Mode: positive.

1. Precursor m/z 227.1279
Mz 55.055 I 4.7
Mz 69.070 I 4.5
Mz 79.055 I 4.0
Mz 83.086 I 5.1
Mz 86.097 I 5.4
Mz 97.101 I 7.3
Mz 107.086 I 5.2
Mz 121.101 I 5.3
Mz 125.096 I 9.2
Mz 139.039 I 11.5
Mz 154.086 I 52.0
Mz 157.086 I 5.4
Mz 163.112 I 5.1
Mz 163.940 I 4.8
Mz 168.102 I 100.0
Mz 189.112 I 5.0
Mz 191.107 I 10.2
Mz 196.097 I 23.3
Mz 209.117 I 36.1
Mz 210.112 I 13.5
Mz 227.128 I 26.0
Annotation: C12H19O4+; most likely C12H18O4 as [M+H]+. No structure assigned. Some main peaks are unassigned, so the spectrum may be mixed. tR 2.6 min.

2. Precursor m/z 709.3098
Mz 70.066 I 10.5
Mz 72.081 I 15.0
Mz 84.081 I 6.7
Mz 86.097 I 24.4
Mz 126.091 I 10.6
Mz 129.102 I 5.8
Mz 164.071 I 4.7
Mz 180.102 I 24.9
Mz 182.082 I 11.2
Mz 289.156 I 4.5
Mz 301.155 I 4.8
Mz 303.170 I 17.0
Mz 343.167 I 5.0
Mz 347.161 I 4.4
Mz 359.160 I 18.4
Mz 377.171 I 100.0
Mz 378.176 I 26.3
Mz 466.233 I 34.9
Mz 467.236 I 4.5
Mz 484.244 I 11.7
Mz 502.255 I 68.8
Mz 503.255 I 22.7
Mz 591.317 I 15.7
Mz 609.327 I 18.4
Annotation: By mass alone: 86.097 C5H12N+, 84.081 C5H10N+, 72.081 C4H10N+, 70.066 C4H8N+. Commonly read as 86.097 (leucine or isoleucine immonium), though other structures fit. No formula scored well. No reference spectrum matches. tR 2.6 min.

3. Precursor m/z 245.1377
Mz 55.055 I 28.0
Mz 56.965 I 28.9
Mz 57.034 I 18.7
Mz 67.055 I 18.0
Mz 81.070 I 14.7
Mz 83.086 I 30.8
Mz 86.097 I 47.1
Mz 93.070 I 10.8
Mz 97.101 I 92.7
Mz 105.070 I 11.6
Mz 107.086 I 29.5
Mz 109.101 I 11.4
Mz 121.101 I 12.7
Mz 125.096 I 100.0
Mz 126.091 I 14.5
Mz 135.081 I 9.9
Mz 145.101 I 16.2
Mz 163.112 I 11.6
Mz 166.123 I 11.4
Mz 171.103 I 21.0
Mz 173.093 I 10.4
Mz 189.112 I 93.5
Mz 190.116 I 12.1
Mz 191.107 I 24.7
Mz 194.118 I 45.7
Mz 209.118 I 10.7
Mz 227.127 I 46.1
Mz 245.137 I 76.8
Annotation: Neutral losses: H2O to 227.127, 2 H2O to 209.118, 3 H2O to 191.107, C6H10O5 to 83.086. By mass alone: 171.103 C9H15O3+, 145.101 C11H13+, 121.101 C9H13+, 109.101 C8H13+, 107.086 C8H11+, 105.070 C8H9+, 97.101 C7H13+, 93.070 C7H9+, 86.097 C5H12N+, 83.086 C6H11+, 81.070 C6H9+, 67.055 C5H7+, 57.034 C3H5O+, 55.055 C4H7+. Commonly read as 86.097 (leucine or isoleucine immonium), though other structures fit. No formula scored well. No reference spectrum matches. tR 2.6 min.

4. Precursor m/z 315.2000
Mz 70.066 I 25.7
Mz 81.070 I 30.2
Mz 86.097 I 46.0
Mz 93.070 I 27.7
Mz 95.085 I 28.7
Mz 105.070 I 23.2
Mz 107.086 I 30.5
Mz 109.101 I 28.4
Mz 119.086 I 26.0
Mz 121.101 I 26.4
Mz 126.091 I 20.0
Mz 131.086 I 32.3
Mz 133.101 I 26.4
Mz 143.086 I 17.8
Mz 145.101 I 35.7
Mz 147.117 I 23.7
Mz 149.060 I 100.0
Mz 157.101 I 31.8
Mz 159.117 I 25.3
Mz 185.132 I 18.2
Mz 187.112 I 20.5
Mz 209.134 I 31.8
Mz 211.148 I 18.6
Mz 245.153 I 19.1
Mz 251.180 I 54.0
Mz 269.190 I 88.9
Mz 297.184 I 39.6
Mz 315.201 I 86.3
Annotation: By mass alone: 121.101 C9H13+, 109.101 C8H13+, 107.086 C8H11+, 105.070 C8H9+, 95.085 C7H11+, 93.070 C7H9+, 86.097 C5H12N+, 81.070 C6H9+, 70.066 C4H8N+. Commonly read as 86.097 (leucine or isoleucine immonium), 70.066 (proline immonium), though other structures fit. No formula scored well. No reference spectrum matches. tR 2.6 min.

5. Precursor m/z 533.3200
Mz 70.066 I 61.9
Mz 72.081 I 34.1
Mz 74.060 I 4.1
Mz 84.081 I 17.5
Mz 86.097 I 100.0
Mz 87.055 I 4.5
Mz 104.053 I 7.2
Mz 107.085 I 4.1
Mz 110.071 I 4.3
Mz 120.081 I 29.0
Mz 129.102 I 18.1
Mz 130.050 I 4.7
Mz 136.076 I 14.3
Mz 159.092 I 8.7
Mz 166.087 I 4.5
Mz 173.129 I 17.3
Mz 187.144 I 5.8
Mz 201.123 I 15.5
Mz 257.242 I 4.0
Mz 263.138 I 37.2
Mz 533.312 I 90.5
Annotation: By mass alone: 159.092 C10H11N2+, 120.081 C8H10N+, 86.097 C5H12N+, 84.081 C5H10N+, 72.081 C4H10N+, 70.066 C4H8N+. Commonly read as 120.081 (phenylalanine immonium), 86.097 (leucine or isoleucine immonium), 84.081 (lysine or pipecolate immonium), though other structures fit. Candidate ion formulas, none certain: C29H45N2O7+ 0.09. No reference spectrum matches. tR 2.6 min.

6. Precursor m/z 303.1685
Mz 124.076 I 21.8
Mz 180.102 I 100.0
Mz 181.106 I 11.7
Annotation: Best ion formula, uncertain: C17H23N2O3+. tR 2.7 min.
Peak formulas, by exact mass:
124.076: C7H10NO+ (loss of C10H13NO2)
180.102: C10H14NO2+ (loss of C7H9NO)

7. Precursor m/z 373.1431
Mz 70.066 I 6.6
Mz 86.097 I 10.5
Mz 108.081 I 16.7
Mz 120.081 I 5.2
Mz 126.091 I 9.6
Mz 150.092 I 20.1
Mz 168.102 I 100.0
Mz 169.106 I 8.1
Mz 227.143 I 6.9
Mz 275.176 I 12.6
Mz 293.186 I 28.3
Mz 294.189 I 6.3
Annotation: Neutral losses: SO3 to 293.186. By mass alone: 120.081 C8H10N+, 108.081 C7H10N+, 86.097 C5H12N+, 70.066 C4H8N+. Candidate ion formulas, none certain: C16H25N2O6S+ 0.12. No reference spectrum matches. tR 2.7 min.

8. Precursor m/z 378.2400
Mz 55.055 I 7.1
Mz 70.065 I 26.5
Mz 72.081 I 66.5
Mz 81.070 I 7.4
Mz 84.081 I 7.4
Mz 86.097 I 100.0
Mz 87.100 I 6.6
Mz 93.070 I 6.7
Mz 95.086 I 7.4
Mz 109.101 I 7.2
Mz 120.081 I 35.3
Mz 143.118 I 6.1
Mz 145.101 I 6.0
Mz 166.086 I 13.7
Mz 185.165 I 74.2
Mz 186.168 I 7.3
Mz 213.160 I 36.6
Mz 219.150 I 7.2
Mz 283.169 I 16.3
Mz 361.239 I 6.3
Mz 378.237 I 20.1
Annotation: Tentatively Val-Phe-Ile, CCC(C)C(NC(=O)C(Cc1ccccc1)NC(=O)C(N)C(C)C)C(=O)O or a related isomer (C20H31N3O4, [M+H]+). Class: Polypeptides. tR 2.7 min.
Peak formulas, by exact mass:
55.055: C4H7+
70.065: C4H8N+
72.081: C4H10N+
81.070: C6H9+
84.081: C5H10N+
86.097: C5H12N+
93.070: C7H9+
95.086: C7H11+
109.101: C8H13+
120.081: C8H10N+
143.118: C7H15N2O+
145.101: C11H13+
166.086: C9H12NO2+
185.165: C10H21N2O+ (loss of C10H11NO3)
213.160: C11H21N2O2+ (loss of C9H11NO2)
219.150: C13H19N2O+ (loss of C7H13NO3)
283.169: C19H23O2+ (loss of CH9N3O2)
378.237: C20H32N3O4+ (precursor)

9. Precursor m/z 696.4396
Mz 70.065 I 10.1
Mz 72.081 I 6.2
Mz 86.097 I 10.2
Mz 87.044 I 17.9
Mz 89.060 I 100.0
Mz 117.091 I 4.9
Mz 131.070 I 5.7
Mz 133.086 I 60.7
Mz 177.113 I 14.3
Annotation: [M+NH4]+ of C30H62O16, probably HO-PEG15-OH, OCCOCCOCCOCCOCCOCCOCCOCCOCCOCCOCCOCCOCCOCCOCCO. tR 2.7 min.
Chance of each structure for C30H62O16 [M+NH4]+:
HO-PEG15-OH, OCCOCCOCCOCCOCCOCCOCCOCCOCCOCCOCCOCCOCCOCCOCCO (88%)
not listed (12%)
Peak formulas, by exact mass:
87.044: C4H7O2+
89.060: C4H9O2+ (piece *CCOCCO)
117.091: C6H13O2+
131.070: C6H11O3+
133.086: C6H13O3+ (piece *CCOCCOCCO)
177.113: C8H17O4+ (piece *CCOCCOCCOCCO)

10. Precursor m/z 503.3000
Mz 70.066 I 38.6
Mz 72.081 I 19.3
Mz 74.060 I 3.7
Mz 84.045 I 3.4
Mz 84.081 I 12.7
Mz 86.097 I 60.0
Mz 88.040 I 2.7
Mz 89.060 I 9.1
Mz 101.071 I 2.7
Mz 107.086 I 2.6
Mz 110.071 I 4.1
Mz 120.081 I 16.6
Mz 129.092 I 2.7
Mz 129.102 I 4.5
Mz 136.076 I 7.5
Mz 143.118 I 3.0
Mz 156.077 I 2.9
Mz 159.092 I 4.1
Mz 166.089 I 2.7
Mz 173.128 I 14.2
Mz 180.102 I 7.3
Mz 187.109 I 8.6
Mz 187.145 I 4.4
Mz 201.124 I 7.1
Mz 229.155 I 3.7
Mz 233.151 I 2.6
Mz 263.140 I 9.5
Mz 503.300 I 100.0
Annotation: By mass alone: 120.081 C8H10N+, 89.060 C4H9O2+, 86.097 C5H12N+, 84.081 C5H10N+, 84.045 C4H6NO+, 74.060 C3H8NO+, 72.081 C4H10N+, 70.066 C4H8N+. Commonly read as 120.081 (phenylalanine immonium), 89.060 (polyethylene glycol unit), 86.097 (leucine or isoleucine immonium), though other structures fit. No formula scored well. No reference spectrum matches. tR 2.7 min.

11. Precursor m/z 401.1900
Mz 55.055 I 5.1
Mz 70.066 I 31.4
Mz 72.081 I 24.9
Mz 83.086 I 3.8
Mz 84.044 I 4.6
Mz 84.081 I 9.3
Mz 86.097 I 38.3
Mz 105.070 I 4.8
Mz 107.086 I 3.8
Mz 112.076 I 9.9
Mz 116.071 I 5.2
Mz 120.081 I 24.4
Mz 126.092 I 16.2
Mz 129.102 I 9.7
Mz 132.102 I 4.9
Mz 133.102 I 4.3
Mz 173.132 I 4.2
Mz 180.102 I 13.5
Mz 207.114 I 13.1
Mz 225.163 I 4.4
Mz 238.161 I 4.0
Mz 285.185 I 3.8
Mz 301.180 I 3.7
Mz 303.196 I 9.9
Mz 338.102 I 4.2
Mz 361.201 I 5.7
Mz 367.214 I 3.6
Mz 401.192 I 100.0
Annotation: By mass alone: 133.102 C10H13+, 120.081 C8H10N+, 116.071 C5H10NO2+, 107.086 C8H11+, 105.070 C8H9+, 86.097 C5H12N+, 84.081 C5H10N+, 84.044 C4H6NO+, 83.086 C6H11+, 72.081 C4H10N+, 70.066 C4H8N+, 55.055 C4H7+. Commonly read as 120.081 (phenylalanine immonium), 86.097 (leucine or isoleucine immonium), 84.081 (lysine or pipecolate immonium), though other structures fit. Candidate ion formulas, none certain: C22H29N2O3S+ 0.20. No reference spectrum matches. tR 2.7 min.

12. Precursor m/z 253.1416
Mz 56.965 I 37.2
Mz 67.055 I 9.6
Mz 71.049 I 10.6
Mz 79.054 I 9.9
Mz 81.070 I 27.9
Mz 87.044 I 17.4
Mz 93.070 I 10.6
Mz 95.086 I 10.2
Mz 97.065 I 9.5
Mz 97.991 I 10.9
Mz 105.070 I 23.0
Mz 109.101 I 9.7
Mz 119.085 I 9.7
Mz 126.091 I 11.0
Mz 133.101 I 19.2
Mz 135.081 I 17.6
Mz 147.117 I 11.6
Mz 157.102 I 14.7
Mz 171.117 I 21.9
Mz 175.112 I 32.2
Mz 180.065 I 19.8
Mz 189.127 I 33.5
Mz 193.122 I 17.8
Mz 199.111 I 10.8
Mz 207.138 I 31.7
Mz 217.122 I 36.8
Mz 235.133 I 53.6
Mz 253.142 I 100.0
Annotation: Neutral losses: 2 H2O to 217.122, 3 H2O to 199.111. By mass alone: 147.117 C11H15+, 133.101 C10H13+, 119.085 C9H11+, 109.101 C8H13+, 95.086 C7H11+, 93.070 C7H9+, 87.044 C4H7O2+, 81.070 C6H9+, 79.054 C6H7+, 67.055 C5H7+. No formula scored well. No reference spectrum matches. tR 2.7 min.

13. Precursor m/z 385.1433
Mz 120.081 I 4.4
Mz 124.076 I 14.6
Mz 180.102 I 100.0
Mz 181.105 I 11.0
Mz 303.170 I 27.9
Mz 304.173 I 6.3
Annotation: Candidate ion formulas, none certain: C17H25N2O6S+ 0.22. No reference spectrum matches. tR 2.7 min.

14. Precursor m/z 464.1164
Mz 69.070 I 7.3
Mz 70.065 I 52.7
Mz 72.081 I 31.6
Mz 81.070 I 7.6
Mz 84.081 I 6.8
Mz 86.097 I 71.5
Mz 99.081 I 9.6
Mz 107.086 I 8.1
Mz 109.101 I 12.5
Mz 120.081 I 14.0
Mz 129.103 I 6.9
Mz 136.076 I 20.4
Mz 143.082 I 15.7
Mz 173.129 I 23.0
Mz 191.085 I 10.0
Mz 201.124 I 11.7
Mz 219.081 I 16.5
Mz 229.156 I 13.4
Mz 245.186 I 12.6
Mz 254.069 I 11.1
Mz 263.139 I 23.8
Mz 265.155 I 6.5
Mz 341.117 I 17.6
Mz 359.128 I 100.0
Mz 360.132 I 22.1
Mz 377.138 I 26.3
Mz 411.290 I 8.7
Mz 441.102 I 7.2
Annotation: By mass alone: 120.081 C8H10N+, 109.101 C8H13+, 107.086 C8H11+, 86.097 C5H12N+, 84.081 C5H10N+, 81.070 C6H9+, 72.081 C4H10N+, 70.065 C4H8N+, 69.070 C5H9+. Commonly read as 86.097 (leucine or isoleucine immonium), 70.065 (proline immonium), though other structures fit. No formula scored well. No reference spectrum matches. tR 2.7 min.

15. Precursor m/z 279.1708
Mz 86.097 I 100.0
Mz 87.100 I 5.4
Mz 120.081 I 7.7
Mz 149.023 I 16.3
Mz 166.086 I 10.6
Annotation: Tentatively H-Leu-Phe-OH, CC(C)CC(N)C(=O)NC(Cc1ccccc1)C(=O)O or a related isomer (C15H22N2O3, [M+H]+). tR 2.7 min.
Chance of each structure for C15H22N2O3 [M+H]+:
H-Leu-Phe-OH, CC(C)CC(N)C(=O)NC(Cc1ccccc1)C(=O)O (50%)
H-Ile-Phe, CCC(C)C(N)C(=O)NC(Cc1ccccc1)C(=O)O (6%)
not listed (44%)
Peak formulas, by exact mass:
86.097: C5H12N+ (loss of C10H11NO3)
120.081: C8H10N+ (loss of C7H13NO3)
149.023: C8H5O3+ (loss of C7H18N2)
166.086: C9H12NO2+ (loss of C6H11NO)

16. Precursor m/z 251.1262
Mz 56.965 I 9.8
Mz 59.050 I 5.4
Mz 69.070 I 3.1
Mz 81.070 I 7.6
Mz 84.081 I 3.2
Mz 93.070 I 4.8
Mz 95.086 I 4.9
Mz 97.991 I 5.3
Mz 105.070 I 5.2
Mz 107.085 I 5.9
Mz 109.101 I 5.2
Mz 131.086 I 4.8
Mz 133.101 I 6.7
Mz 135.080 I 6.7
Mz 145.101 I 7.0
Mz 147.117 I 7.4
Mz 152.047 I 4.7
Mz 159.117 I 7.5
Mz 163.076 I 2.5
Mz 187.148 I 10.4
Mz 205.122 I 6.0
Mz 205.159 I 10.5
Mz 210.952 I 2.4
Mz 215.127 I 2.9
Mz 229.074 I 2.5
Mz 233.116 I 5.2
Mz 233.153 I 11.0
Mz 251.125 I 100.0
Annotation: Neutral losses: H2O to 233.116, CH2O2 to 205.122. By mass alone: 159.117 C12H15+, 147.117 C11H15+, 145.101 C11H13+, 133.101 C10H13+, 131.086 C10H11+, 109.101 C8H13+, 107.085 C8H11+, 105.070 C8H9+, 95.086 C7H11+, 93.070 C7H9+, 84.081 C5H10N+, 81.070 C6H9+, 69.070 C5H9+, 59.050 C3H7O+. Commonly read as 84.081 (lysine or pipecolate immonium), though other structures fit. No formula scored well. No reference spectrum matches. tR 2.7 min.

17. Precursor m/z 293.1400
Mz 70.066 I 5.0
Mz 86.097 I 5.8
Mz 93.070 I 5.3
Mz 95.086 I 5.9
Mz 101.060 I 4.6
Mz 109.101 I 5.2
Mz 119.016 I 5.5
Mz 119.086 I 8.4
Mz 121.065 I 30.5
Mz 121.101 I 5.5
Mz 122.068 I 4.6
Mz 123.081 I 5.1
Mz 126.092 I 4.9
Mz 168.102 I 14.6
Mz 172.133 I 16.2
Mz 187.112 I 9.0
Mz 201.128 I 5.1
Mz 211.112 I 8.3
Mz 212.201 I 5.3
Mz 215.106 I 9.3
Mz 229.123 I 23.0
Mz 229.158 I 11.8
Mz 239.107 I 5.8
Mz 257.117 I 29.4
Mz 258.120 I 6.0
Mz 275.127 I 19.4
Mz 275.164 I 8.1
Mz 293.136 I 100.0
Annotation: By mass alone: 121.101 C9H13+, 119.086 C9H11+, 109.101 C8H13+, 95.086 C7H11+, 93.070 C7H9+, 86.097 C5H12N+, 70.066 C4H8N+. Commonly read as 86.097 (leucine or isoleucine immonium), 70.066 (proline immonium), though other structures fit. No formula scored well. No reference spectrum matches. tR 2.7 min.

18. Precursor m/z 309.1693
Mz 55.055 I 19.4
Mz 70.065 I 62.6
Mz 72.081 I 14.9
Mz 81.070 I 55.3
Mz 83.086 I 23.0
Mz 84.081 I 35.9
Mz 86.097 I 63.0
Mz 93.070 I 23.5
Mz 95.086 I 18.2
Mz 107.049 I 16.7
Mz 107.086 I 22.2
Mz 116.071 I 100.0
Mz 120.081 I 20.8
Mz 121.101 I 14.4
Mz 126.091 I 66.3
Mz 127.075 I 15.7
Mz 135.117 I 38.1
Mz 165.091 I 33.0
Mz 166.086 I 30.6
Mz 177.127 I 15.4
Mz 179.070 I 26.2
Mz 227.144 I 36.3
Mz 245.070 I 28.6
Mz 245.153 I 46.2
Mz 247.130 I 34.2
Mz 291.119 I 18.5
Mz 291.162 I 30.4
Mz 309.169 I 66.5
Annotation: Neutral losses: CH2O2 + H2O to 245.153, C5H8O4 to 177.127. By mass alone: 135.117 C10H15+, 121.101 C9H13+, 120.081 C8H10N+, 116.071 C5H10NO2+, 107.086 C8H11+, 95.086 C7H11+, 93.070 C7H9+, 86.097 C5H12N+, 84.081 C5H10N+, 83.086 C6H11+, 81.070 C6H9+, 72.081 C4H10N+, 70.065 C4H8N+, 55.055 C4H7+. Commonly read as 120.081 (phenylalanine immonium), 86.097 (leucine or isoleucine immonium), 84.081 (lysine or pipecolate immonium), though other structures fit. No formula scored well. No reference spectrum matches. tR 2.7 min.

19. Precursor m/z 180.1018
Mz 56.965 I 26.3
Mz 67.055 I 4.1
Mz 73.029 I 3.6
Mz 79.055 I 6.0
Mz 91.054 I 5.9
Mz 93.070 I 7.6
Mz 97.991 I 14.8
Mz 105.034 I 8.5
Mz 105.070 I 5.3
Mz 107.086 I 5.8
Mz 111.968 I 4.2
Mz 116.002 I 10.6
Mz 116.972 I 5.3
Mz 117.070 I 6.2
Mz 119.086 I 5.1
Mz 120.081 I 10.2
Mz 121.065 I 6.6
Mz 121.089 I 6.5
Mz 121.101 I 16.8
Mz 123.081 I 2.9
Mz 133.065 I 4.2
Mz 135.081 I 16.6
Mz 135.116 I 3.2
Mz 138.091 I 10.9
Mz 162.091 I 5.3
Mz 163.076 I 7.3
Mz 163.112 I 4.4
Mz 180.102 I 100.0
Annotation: Ion formula C10H14NO2+; adduct and structure open. tR 2.7 min.
Peak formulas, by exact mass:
67.055: C5H7+ (loss of C5H7NO2)
73.029: C3H5O2+ (loss of C7H9N)
79.055: C6H7+ (loss of C4H7NO2)
91.054: C7H7+ (loss of C3H7NO2)
93.070: C7H9+ (loss of C3H5NO2)
105.034: C7H5O+ (loss of C3H9NO)
105.070: C8H9+ (loss of C2H5NO2)
107.086: C8H11+ (loss of C2H3NO2)
117.070: C9H9+ (loss of CH5NO2)
119.086: C9H11+ (loss of CH3NO2)
120.081: C8H10N+ (loss of C2H4O2)
121.065: C8H9O+ (loss of C2H5NO)
121.089: C8H11N+•
121.101: C9H13+ (loss of CHNO2)
123.081: C8H11O+ (loss of C2H3NO)
133.065: C9H9O+ (loss of CH5NO)
135.081: C9H11O+ (loss of CH3NO)
138.091: C8H12NO+ (loss of C2H2O)
162.091: C10H12NO+ (loss of H2O)
163.076: C10H11O2+ (loss of NH3)
180.102: C10H14NO2+ (precursor)

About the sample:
Organism: Rattus norvegicus
Acquired on: Q Exactive
Preparation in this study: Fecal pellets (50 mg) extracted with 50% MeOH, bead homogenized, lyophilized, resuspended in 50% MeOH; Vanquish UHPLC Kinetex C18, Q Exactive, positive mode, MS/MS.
This injection: material: feces
Dataset: ONR RatStudy
Tags: Sleep Deprivation
